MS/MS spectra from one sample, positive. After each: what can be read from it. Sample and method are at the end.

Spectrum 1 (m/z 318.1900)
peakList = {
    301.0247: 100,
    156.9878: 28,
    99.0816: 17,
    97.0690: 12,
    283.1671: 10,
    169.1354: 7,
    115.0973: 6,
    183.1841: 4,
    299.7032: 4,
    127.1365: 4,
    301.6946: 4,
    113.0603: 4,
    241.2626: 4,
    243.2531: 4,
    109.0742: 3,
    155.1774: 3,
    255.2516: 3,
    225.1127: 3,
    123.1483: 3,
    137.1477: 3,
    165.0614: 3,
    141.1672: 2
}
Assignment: The ion is C15H28NO6+. A better scan would help confirm this. Much of the strong signal is not assigned to this ion. RT 1294 s.

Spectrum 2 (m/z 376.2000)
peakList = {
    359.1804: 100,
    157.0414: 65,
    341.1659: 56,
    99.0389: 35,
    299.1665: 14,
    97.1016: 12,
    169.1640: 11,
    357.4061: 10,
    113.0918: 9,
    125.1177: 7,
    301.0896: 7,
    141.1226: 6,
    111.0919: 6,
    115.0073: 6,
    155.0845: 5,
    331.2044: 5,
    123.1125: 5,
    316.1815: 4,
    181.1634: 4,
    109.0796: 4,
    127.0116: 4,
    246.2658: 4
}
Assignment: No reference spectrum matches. No confident formula. Small ions: 111.0919 C6H11N2+, 97.1016 C7H13+. RT 140 s.

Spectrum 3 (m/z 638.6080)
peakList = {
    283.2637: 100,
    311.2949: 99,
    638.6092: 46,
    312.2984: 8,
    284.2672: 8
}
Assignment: Assigned ions: 311.2949 C20H39O2+, 283.2637 C18H35O2+. Best ion formula, uncertain: C40H80NO4+. (p = 0.84). RT 1372 s.

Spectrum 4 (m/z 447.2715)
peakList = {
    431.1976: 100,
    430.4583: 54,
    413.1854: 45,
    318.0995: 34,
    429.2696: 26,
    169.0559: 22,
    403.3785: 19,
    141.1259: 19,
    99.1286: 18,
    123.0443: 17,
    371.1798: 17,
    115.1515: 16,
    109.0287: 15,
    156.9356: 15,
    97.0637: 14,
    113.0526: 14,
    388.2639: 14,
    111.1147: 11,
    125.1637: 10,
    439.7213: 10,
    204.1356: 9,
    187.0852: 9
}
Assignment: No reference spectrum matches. No confident formula. Small ions: 123.0443 C7H7O2+, 109.0287 C6H5O2+. RT 392 s.

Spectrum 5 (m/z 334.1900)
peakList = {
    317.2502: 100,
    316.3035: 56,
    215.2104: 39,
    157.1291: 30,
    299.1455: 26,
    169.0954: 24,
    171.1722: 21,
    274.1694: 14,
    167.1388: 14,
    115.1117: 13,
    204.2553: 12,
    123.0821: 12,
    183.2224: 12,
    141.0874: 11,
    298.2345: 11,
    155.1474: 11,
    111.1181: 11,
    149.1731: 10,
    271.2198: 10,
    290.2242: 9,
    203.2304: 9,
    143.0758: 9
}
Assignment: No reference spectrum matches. No confident formula. Precursor loses C2H4O2 to 274.1694. Small ions: 115.1117 C7H15O+. RT 1142 s.

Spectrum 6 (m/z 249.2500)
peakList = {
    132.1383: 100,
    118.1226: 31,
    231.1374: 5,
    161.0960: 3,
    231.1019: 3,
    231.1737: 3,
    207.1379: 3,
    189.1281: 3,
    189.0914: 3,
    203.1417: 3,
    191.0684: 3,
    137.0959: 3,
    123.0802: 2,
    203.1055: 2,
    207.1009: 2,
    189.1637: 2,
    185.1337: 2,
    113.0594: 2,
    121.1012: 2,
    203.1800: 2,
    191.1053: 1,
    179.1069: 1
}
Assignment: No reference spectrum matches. No confident formula. RT 1317 s.

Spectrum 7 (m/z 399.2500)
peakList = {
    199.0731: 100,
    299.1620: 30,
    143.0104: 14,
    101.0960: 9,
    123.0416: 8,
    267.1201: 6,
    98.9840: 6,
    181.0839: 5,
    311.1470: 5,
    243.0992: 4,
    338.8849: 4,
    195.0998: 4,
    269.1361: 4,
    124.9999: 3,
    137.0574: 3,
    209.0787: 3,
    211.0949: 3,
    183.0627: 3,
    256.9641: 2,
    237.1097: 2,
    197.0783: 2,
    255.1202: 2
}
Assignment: Fragments: 299.1620 C12H28O6P+, 199.0731 C6H16O5P+. Likely Tri(butoxyethyl)phosphate, CCCCOCCOP(=O)(OCCOCCCC)OCCOCCCC (C18H39O7P, [M+H]+). (p = 0.89). RT 152 s.
Ranked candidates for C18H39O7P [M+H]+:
- 0.89 Tri(butoxyethyl)phosphate, CCCCOCCOP(=O)(OCCOCCCC)OCCOCCCC
- 0.11 none of these

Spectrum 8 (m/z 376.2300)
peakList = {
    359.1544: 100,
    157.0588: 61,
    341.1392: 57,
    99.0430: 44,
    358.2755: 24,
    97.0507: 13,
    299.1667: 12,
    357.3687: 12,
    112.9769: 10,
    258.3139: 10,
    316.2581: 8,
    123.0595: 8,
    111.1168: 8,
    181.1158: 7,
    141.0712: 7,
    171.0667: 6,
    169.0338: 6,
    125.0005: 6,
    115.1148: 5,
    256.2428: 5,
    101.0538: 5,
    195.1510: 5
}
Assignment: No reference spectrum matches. No confident formula. Small ions: 171.0667 C9H7N4+, 111.1168 C8H15+, 97.0507 C3H5N4+. RT 452 s.

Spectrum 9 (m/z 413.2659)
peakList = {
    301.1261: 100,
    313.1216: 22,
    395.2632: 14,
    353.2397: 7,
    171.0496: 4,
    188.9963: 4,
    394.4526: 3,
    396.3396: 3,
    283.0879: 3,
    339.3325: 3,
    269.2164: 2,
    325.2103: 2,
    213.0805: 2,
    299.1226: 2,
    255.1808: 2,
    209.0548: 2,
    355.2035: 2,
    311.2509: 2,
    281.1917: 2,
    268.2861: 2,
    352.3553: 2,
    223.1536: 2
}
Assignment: Best ion formula, uncertain: C24H38NaO4+. A better scan would help confirm this. Much of the strong signal is not assigned to this ion. RT 1415 s.

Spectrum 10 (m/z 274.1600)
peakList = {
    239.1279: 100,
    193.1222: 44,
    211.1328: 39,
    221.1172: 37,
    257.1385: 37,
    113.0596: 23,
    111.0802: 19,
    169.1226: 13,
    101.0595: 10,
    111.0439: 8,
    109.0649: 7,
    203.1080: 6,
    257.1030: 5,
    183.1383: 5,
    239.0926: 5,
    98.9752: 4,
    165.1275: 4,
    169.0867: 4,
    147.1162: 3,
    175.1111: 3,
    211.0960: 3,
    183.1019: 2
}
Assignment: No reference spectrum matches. No confident formula. Small ions: 169.1226 C10H17O2+, 113.0596 C6H9O2+, 111.0802 C7H11O+. RT 296 s.

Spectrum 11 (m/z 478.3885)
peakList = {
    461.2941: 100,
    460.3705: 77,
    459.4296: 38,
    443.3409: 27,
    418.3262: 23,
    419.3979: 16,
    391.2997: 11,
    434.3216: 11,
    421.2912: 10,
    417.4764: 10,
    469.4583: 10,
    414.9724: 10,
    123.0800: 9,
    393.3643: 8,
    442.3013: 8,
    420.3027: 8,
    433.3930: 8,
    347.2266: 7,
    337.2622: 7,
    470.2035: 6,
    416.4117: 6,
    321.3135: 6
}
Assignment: Best ion formula, uncertain: C29H52NO4+. Much of the strong signal is not assigned to this ion. RT 1438 s.

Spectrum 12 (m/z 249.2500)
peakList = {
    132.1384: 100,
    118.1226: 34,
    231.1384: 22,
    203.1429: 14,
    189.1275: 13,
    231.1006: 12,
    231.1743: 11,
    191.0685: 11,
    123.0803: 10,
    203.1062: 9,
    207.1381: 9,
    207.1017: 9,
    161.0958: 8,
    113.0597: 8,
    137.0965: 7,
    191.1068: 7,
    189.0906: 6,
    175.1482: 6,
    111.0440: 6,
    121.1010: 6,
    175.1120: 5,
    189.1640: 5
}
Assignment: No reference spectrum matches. No confident formula. RT 429 s.

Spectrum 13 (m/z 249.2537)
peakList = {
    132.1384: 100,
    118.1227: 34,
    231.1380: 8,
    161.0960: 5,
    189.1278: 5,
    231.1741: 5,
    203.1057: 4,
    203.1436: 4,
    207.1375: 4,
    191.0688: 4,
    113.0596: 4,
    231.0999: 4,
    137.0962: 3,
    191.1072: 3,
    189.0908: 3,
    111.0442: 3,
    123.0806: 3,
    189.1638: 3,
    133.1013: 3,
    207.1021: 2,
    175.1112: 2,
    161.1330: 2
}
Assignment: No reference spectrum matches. No confident formula. Small ions: 132.1384 C7H18NO+, 118.1227 C6H16NO+. RT 1212 s.

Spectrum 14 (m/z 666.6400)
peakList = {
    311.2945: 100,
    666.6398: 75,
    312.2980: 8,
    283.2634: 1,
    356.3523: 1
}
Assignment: Best ion formula, uncertain: C42H84NO4+. (p = 0.64). RT 1463 s.
Ranked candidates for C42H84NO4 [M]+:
- 0.30 dimethylbis[2-(octadecanoyloxy)ethyl]azanium, CCCCCCCCCCCCCCCCCC(=O)OCC[N+](C)(C)CCOC(=O)CCCCCCCCCCCCCCCCC
- 0.70 none of these

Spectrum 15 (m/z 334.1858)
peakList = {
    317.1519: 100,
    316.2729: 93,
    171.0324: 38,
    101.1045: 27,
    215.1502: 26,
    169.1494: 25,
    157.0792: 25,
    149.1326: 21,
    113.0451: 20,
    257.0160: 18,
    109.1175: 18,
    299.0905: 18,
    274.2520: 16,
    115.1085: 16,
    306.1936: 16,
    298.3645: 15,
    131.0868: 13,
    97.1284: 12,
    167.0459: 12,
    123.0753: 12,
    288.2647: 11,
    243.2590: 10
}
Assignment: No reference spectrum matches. No confident formula. RT 1280 s.

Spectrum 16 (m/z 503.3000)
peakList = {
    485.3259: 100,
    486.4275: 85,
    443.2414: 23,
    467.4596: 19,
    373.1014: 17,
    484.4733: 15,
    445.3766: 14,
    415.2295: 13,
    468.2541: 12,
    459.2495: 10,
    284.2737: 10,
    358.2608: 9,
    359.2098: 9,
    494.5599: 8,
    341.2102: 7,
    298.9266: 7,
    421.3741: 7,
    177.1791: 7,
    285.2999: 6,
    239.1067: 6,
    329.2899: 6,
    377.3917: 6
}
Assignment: The ion is C29H43O7+. A better scan would help confirm this. Much of the strong signal is not assigned to this ion. RT 486 s.

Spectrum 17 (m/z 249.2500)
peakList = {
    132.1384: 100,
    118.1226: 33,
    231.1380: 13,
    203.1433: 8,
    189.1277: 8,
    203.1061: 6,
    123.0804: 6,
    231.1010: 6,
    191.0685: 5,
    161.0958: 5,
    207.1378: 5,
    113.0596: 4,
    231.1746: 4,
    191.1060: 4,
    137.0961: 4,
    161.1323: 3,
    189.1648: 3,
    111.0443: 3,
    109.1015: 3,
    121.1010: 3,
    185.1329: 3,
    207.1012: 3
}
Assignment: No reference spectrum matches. No confident formula. RT 915 s.

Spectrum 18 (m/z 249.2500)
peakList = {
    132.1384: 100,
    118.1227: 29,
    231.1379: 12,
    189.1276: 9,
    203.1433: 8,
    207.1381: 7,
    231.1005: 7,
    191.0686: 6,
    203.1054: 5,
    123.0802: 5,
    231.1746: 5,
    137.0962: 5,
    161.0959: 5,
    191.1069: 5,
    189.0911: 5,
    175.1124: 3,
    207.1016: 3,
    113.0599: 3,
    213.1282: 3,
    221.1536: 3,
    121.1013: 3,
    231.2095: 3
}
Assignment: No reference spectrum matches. No confident formula. RT 750 s.

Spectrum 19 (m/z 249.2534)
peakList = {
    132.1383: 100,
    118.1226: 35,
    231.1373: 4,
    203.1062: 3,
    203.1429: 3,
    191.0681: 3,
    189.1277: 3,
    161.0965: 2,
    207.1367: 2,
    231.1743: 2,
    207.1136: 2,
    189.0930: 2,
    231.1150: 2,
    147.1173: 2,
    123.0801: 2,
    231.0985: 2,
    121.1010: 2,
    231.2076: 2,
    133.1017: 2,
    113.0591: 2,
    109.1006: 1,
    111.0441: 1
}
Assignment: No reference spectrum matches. No confident formula. Small ions: 132.1383 C7H18NO+, 118.1226 C6H16NO+. RT 1467 s.

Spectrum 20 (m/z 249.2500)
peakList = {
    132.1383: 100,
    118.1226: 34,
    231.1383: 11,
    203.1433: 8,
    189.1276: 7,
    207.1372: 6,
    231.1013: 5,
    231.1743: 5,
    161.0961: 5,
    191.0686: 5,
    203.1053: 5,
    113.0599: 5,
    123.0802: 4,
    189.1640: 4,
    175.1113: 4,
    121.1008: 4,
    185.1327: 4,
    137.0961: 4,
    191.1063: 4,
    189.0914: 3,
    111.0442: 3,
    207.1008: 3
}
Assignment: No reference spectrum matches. No confident formula. RT 977 s.

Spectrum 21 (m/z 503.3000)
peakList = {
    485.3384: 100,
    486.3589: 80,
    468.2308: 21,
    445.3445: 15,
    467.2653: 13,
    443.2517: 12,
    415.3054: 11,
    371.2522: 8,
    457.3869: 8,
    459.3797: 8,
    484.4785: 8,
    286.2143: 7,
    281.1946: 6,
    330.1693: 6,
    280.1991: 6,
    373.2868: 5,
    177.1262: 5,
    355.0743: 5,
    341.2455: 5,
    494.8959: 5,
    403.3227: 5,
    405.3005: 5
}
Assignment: Best ion formula, uncertain: C29H43O7+. A better scan would help confirm this. Much of the strong signal is not assigned to this ion. RT 333 s.

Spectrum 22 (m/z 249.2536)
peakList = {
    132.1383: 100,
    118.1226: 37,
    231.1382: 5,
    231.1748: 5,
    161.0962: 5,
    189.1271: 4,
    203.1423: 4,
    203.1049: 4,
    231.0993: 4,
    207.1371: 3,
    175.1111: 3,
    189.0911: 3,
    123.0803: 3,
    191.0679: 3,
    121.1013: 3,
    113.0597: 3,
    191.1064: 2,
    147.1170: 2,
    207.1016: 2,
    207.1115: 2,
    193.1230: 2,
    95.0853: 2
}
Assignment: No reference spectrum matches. No confident formula. Small ions: 132.1383 C7H18NO+, 118.1226 C6H16NO+. RT 1292 s.

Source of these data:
Instrument: LTQ Velos ETD
Method: LC-MS/MS lipidomics, positive mode
Run type: blank
Study: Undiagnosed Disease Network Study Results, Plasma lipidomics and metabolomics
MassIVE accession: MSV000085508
